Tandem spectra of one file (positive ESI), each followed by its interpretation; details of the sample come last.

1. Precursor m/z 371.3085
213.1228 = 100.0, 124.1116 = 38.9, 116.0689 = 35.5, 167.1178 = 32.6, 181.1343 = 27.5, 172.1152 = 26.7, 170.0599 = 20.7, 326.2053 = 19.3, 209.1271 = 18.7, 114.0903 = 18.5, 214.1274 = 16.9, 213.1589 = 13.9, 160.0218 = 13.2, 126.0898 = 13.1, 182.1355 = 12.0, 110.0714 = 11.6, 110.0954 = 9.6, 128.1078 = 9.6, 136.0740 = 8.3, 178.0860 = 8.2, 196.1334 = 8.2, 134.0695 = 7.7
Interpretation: By mass alone: 128.1078 C7H14NO+, 116.0689 C5H10NO2+. No formula scored well. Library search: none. RT 333 s.

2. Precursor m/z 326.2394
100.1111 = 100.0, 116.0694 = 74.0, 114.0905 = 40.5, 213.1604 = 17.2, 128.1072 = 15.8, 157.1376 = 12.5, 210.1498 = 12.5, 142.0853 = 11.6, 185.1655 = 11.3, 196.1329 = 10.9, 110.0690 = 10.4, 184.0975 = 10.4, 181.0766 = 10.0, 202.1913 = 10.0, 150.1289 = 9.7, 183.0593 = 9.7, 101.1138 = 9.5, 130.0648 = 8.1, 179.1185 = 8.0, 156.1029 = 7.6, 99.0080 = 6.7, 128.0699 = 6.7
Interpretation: By mass alone: 116.0694 C5H10NO2+, 100.1111 C6H14N+, 99.0080 C4H3O3+. No formula scored well. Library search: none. RT 322 s.

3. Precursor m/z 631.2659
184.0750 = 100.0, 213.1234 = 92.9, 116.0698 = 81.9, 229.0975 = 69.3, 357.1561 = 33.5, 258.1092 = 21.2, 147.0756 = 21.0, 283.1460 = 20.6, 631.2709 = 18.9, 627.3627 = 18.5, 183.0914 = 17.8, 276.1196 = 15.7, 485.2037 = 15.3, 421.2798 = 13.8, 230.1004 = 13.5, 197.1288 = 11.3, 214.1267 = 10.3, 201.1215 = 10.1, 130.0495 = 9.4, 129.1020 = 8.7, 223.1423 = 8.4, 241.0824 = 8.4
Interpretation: By mass alone: 116.0698 C5H10NO2+. No formula scored well. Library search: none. RT 317 s.

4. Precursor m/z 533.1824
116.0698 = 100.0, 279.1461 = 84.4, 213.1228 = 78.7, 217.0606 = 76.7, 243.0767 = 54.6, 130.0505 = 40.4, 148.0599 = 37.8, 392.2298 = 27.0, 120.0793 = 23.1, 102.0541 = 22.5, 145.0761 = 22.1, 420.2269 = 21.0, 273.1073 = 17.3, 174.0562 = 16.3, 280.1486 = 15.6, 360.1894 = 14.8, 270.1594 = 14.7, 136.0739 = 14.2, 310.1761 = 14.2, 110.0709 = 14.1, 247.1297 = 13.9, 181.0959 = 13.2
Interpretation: By mass alone: 116.0698 C5H10NO2+, 102.0541 C4H8NO2+. No formula scored well. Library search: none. RT 328 s.

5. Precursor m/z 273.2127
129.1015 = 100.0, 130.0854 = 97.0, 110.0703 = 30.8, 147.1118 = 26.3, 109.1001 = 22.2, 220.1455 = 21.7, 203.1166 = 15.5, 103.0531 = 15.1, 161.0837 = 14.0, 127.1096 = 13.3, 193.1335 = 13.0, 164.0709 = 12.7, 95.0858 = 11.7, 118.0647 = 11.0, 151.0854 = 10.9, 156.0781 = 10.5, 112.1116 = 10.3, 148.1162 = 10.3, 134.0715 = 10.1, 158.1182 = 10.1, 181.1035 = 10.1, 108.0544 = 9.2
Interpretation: By mass alone: 112.1116 C7H14N+, 95.0858 C7H11+. Ranked ion formulas (unconfirmed): C14H29N2O3+ (71% of fragment height). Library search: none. RT 332 s.

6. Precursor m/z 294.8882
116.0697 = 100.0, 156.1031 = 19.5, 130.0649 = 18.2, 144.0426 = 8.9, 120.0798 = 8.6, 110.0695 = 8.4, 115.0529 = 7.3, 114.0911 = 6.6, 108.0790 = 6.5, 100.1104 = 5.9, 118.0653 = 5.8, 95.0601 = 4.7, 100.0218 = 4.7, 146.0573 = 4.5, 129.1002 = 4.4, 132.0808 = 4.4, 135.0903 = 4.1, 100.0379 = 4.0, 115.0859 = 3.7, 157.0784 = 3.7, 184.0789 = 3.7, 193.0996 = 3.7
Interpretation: No formula scored well. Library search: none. RT 337 s.

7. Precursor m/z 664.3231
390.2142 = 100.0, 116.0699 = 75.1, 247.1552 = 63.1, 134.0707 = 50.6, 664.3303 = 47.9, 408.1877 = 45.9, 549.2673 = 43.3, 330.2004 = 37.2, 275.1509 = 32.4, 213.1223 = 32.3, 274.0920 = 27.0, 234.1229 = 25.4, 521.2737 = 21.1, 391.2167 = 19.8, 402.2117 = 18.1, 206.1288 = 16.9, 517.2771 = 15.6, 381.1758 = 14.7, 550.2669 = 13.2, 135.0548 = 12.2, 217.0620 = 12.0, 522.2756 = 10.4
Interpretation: By mass alone: 116.0699 C5H10NO2+. No formula scored well. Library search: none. RT 317 s.

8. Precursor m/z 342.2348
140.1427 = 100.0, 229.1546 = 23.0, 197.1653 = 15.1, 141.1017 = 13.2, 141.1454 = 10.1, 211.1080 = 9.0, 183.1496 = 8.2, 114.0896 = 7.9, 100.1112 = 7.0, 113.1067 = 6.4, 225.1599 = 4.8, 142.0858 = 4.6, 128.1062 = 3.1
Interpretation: By mass alone: 140.1427 C9H18N+, 113.1067 C6H13N2+, 100.1112 C6H14N+. Ranked ion formulas (unconfirmed): C17H32N3O4+ (91% of fragment height). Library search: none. RT 340 s.

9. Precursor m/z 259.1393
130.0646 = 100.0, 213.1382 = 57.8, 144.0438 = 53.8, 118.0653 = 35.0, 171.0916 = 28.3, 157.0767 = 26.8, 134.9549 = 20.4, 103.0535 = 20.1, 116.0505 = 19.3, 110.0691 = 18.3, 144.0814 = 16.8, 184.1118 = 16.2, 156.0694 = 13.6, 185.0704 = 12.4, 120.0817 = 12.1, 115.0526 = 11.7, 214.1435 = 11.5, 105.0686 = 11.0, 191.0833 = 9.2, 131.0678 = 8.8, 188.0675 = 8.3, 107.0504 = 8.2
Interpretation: Ranked ion formulas (unconfirmed): C15H19N2O2+ (84% of fragment height). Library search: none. RT 327 s.

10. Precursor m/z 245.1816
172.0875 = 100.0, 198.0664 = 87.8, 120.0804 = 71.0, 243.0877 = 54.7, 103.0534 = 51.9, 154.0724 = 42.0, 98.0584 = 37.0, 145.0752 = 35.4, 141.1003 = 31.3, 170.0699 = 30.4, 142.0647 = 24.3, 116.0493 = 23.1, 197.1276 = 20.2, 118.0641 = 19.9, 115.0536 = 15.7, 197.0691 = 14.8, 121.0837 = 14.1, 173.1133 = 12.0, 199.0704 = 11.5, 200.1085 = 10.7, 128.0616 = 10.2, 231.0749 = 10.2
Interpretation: No formula scored well. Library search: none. RT 318 s.

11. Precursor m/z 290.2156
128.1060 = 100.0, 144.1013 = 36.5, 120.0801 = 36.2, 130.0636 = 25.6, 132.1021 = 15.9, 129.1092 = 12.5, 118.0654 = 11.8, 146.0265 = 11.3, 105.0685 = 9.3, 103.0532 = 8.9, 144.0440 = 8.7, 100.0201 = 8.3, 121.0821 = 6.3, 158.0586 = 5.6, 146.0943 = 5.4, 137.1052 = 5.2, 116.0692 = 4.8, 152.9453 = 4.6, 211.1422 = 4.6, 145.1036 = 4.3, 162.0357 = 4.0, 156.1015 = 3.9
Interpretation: Ranked ion formulas (unconfirmed): C15H32NO2S+ (82% of fragment height). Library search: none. RT 341 s.

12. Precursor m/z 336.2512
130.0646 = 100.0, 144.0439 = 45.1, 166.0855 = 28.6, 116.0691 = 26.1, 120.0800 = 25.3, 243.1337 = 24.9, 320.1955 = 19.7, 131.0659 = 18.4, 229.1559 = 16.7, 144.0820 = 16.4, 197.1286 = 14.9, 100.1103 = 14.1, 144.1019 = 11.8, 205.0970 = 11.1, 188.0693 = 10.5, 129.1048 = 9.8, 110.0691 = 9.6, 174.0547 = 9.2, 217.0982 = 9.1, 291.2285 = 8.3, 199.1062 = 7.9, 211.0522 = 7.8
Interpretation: Best ion formula, uncertain: C20H34NO3+. RT 341 s.
Fragment ions: 291.2285 C19H31O2+ loss of CH3NO; 166.0855 C9H12NO2+; 144.1019 C7H14NO2+; 144.0439 C9H6NO+; 130.0646 C9H8N+; 120.0800 C8H10N+; 116.0691 C5H10NO2+; 100.1103 C6H14N+
Structure candidates for C20H33NO3 [M+H]+, most likely first: Oxeladin, CCN(CC)CCOCCOC(=O)C(CC)(CC)c1ccccc1 26%; not listed 74%

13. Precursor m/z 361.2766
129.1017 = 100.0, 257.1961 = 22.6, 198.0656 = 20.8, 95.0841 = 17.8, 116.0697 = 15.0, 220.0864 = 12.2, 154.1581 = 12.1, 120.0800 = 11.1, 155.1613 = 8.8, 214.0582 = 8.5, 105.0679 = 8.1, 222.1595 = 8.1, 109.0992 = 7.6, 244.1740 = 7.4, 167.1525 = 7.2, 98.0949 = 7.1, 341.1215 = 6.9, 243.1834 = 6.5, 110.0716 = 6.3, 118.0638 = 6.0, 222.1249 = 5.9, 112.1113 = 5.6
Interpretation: By mass alone: 154.1581 C10H20N+, 116.0697 C5H10NO2+, 112.1113 C7H14N+, 98.0949 C6H12N+. No formula scored well. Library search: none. RT 342 s.

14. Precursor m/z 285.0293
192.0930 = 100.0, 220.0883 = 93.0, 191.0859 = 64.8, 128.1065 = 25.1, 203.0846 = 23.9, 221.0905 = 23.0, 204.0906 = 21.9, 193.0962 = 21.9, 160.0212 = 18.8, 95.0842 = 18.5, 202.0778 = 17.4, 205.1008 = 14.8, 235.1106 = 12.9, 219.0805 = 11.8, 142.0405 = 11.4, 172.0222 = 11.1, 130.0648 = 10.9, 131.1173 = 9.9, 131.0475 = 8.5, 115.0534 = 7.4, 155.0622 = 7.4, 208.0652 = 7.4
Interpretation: Likely calcium adduct ion: CaC10H14N2O3Cl+. RT 327 s.

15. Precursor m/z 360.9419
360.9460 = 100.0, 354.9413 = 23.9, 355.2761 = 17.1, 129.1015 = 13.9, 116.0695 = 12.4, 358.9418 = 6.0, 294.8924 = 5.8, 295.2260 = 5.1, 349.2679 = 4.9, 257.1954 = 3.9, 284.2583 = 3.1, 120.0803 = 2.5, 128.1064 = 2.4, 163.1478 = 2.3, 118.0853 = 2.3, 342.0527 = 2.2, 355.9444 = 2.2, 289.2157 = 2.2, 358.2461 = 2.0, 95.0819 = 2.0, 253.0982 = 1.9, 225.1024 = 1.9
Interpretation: By mass alone: 118.0853 C5H12NO2+, 116.0695 C5H10NO2+. No formula scored well. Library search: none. RT 334 s.

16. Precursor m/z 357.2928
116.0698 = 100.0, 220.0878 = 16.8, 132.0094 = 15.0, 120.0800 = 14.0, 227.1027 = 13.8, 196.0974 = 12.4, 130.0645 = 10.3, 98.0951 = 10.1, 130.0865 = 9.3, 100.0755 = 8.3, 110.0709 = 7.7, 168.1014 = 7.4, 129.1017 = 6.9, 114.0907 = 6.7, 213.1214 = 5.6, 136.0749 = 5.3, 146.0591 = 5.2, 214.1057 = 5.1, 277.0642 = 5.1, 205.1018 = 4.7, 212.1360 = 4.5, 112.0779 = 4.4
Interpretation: By mass alone: 116.0698 C5H10NO2+, 98.0951 C6H12N+. No formula scored well. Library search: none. RT 321 s.

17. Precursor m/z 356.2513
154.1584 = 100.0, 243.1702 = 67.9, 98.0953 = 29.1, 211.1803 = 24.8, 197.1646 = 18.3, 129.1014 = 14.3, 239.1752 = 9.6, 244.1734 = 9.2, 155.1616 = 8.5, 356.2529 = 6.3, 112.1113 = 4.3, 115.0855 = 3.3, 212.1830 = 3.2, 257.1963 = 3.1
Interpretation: C18H34N3O4+; most likely C18H33N3O4 as [M+H]+. No structure assigned. A better scan would help confirm this. RT 339 s.
Fragment ions: 356.2529 C18H34N3O4+ (precursor); 239.1752 C13H23N2O2+; 211.1803 C12H23N2O+; 197.1646 C11H21N2O+; 154.1584 C10H20N+; 112.1113 C7H14N+; 98.0953 C6H12N+

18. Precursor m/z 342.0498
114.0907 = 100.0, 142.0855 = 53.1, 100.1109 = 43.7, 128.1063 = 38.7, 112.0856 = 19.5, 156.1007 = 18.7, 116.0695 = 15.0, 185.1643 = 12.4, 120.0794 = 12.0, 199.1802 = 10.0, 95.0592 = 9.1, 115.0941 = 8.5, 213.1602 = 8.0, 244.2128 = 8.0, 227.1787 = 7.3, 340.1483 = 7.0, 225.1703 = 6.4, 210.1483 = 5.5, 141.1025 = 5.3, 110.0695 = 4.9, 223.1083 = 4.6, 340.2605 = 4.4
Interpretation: Best ion formula, uncertain: C16H12N3O4S+. A better scan would help confirm this. RT 332 s.

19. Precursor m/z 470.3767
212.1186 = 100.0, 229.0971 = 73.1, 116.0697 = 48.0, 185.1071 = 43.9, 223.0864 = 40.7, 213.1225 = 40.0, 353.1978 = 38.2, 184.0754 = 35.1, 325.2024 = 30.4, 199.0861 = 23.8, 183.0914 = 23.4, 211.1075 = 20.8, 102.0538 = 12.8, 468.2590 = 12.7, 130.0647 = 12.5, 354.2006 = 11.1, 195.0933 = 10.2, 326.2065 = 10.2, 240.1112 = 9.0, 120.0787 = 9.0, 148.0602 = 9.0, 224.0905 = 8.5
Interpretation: By mass alone: 116.0697 C5H10NO2+, 102.0538 C4H8NO2+. No formula scored well. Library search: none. RT 322 s.

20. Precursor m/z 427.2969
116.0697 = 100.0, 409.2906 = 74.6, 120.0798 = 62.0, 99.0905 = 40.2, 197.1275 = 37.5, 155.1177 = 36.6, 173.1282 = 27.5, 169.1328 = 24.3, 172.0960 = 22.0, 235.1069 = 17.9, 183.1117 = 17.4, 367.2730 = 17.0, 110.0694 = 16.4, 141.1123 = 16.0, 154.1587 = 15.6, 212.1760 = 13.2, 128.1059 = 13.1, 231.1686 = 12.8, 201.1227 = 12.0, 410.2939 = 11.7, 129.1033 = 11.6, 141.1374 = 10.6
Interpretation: Tentatively leupeptin, CC(=O)NC(CC(C)C)C(=O)NC(CC(C)C)C(=O)NC(C=O)CCCNC(=N)N or a related isomer (C20H38N6O4, [M+H]+). RT 328 s.
Fragment ions: 409.2906 C20H37N6O3+ loss of H2O; 231.1686 C11H23N2O3+; 201.1227 C9H17N2O3+; 197.1275 C10H17N2O2+; 183.1117 C9H15N2O2+; 173.1282 C8H17N2O2+; 172.0960 C8H14NO3+; 169.1328 C9H17N2O+; 155.1177 C8H15N2O+; 154.1587 C10H20N+; 141.1374 C8H17N2+; 141.1123 C6H13N4+; 128.1059 C7H14NO+; 120.0798 C8H10N+; 116.0697 C5H10NO2+; 110.0694 C5H8N3+; 99.0905 C5H11N2+
Structure candidates for C20H38N6O4 [M+H]+, most likely first: leupeptin, CC(=O)NC(CC(C)C)C(=O)NC(CC(C)C)C(=O)NC(C=O)CCCNC(=N)N 58%; not listed 42%

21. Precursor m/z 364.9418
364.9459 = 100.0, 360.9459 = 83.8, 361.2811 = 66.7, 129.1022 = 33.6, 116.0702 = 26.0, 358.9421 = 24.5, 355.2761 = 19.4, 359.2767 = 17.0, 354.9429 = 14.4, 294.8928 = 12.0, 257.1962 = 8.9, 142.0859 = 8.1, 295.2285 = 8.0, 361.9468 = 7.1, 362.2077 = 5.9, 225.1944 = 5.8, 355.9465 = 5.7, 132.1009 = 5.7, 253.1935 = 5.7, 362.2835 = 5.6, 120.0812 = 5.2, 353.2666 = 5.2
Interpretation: By mass alone: 116.0702 C5H10NO2+. No formula scored well. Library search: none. RT 336 s.

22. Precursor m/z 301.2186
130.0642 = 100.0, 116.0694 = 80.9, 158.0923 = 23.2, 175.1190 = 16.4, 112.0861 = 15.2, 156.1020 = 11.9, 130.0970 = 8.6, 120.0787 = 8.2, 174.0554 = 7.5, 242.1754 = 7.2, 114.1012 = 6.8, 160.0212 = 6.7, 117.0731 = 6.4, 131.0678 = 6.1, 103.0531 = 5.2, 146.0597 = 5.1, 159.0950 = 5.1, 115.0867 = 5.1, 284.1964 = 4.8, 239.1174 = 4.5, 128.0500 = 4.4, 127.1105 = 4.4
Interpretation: Best ion formula, uncertain: C14H29N4O3+. A better scan would help confirm this. RT 340 s.
Fragment ions: 284.1964 C14H26N3O3+ loss of NH3; 242.1754 C13H24NO3+ loss of CH5N3; 175.1190 C6H15N4O2+; 158.0923 C6H12N3O2+; 156.1020 C8H14NO2+; 146.0597 C9H8NO+; 130.0970 C5H12N3O+; 130.0642 C9H8N+; 128.0500 C9H6N+; 127.1105 C8H15O+; 120.0787 C8H10N+; 116.0694 C5H10NO2+; 115.0867 C5H11N2O+; 114.1012 C5H12N3+; 112.0861 C5H10N3+; 103.0531 C8H7+

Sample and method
Species: Photorhabdus or Xenorhabdus
Instrument: impact
Preparation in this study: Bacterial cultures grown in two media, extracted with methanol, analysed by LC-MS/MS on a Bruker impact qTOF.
Extract: methanol
Material: bacterial culture extract
Method: Bruker impact qTOF LC-MS/MS
Dataset: PhotoXeno Thai screen
